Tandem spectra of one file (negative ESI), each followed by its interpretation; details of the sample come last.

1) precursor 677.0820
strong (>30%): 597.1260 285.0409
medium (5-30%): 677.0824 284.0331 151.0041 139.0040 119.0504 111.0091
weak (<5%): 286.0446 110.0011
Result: Neutral losses: SO3 to 597.1260. By mass alone: 111.0091 C5H3O3-. Formula candidates: C29H25O17S-, score 0.17. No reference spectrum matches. Collision energy 27.5.

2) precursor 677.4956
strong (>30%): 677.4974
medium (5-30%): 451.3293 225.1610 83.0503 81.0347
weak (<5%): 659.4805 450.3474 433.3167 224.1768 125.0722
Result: Best ion formula, uncertain: C36H65N6O6-. Collision energy 27.5.
Peaks: 81.0347 C5H5O-; 83.0503 C5H7O-; 125.0722 C6H9N2O-; 224.1768 C12H22N3O-; 225.1610 C12H21N2O2-; 451.3293 C24H43N4O4-; 677.4974 precursor

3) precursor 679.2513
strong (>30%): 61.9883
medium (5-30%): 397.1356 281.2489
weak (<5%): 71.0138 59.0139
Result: Formula candidates: C35H39N2O12-, score 0.24; C27H43N4O14S-, score 0.15. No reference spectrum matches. Collision energy 27.5.

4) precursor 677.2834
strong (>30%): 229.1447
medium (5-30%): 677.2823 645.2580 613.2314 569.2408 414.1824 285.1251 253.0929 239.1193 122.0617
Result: Neutral losses: CH4O to 645.2580. By mass alone: 122.0617 C7H8NO-. Formula candidates: C35H41N4O10-, score 0.10. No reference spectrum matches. Collision energy 27.5.

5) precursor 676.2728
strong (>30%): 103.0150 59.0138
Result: By mass alone: 59.0138 C2H3O2-. Formula candidates: C32H42N3O13-, score 0.21. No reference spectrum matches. Collision energy 27.5.

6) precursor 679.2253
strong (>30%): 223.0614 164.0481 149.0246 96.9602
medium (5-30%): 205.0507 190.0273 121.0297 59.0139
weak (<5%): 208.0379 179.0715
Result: C32H39O16-; most likely C32H40O16 as [M-H]-. No structure assigned. Collision energy 27.5.
Peaks: 59.0139 C2H3O2-; 121.0297 C7H5O2-; 149.0246 C8H5O3-; 164.0481 C9H8O3-•; 179.0715 C10H11O3-; 190.0273 C10H6O4-•; 205.0507 C11H9O4-; 223.0614 C11H11O5-

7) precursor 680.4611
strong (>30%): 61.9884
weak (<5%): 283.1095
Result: No confident formula. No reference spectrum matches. Collision energy 27.5.

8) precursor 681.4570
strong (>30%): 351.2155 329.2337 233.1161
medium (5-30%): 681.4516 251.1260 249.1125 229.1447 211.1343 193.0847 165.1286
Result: By mass alone: 165.1286 C11H17O-. No confident formula. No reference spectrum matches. Collision energy 27.5.

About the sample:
Study organism: Scutellaria barbata
Mass spectrometer: Q Exactive
Project: Reference metabolome of Scutellaria barbata, several tissues, redundant spectra removed
